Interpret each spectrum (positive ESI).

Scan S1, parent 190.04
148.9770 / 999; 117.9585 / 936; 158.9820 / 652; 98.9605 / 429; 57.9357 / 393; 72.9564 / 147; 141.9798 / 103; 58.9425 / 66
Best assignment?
Likely inorganic or metal-containing ion. This scan alone may not settle the call. Estimated probability 0.78. Retention 15.6 min.

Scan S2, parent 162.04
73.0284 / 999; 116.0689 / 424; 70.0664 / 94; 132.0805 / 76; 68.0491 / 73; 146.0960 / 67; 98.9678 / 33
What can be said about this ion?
Low-mass fragments fit 73.0284 C3H5O2+. Retention 15.6 min.

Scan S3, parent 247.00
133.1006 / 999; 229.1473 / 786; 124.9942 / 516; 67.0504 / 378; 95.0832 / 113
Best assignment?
Likely inorganic or metal-containing ion. This scan alone may not settle the call. Estimated probability 0.78. Retention 15.6 min.

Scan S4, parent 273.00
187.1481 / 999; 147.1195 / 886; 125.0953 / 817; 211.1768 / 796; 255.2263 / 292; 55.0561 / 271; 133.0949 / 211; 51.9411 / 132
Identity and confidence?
Likely inorganic or metal-containing ion. This scan alone may not settle the call. Estimated probability 0.78. Retention 15.6 min.

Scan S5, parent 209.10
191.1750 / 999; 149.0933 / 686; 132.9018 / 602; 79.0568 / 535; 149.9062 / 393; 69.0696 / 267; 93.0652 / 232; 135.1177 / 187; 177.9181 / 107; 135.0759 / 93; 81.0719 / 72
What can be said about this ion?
Likely inorganic or metal-containing ion. This scan alone may not settle the call. Estimated probability 0.78. Retention 15.6 min.

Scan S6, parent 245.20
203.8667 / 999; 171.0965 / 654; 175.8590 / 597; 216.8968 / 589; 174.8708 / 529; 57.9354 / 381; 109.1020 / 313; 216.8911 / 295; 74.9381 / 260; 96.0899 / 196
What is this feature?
Likely inorganic or metal-containing ion. This scan alone may not settle the call. Estimated probability 0.78. Retention 15.6 min.

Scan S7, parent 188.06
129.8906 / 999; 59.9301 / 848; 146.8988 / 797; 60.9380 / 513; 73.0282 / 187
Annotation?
Likely inorganic or metal-containing ion. This scan alone may not settle the call. Estimated probability 0.78. Retention 15.6 min.

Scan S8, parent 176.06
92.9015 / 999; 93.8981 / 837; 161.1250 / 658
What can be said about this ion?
Likely inorganic or metal-containing ion. This scan alone may not settle the call. Estimated probability 0.78. Retention 15.6 min.

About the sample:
Sample origin: Mus musculus
Instrument: ABI Sciex 5600 TripleTOF
Genotype: Ahr heterozygous (Ahr+/-)
Material: serum
Treatment: none (chow diet)
Sample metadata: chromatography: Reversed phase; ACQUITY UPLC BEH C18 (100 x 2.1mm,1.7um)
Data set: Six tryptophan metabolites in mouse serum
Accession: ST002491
